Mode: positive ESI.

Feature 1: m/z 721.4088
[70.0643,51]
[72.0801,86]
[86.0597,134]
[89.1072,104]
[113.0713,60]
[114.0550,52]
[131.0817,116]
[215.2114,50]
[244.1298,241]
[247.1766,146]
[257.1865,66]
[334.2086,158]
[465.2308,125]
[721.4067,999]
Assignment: Small ions: 131.0817 C5H11N2O2+, 114.0550 C5H8NO2+, 113.0713 C5H9N2O+, 89.1072 C4H13N2+, 86.0597 C4H8NO+. It comes off at 4.8 min.

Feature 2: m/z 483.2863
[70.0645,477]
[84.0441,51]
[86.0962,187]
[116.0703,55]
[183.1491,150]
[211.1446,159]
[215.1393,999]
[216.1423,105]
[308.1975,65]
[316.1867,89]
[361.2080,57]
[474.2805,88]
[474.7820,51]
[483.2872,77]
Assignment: Small ions: 116.0703 C5H10NO2+, 86.0962 C5H12N+, 84.0441 C4H6NO+. It comes off at 4.8 min.

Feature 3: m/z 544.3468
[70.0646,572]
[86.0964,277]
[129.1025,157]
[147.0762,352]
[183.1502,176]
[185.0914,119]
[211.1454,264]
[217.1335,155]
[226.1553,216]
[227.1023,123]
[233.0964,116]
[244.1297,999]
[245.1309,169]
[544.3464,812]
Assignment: Small ions: 147.0762 C5H11N2O3+, 129.1025 C6H13N2O+, 86.0964 C5H12N+. It comes off at 4.8 min.

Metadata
Organism or sample type: Burkholderia
Mass spectrometer: impact
Medium: LB
Extract: solid-phase extraction
Strain: Burkholderia dolosa AU0645
Time: 24 h
Project: Burkholderia trimethoprim LB
Keywords: Burkholderia, Trimethoprim
Repository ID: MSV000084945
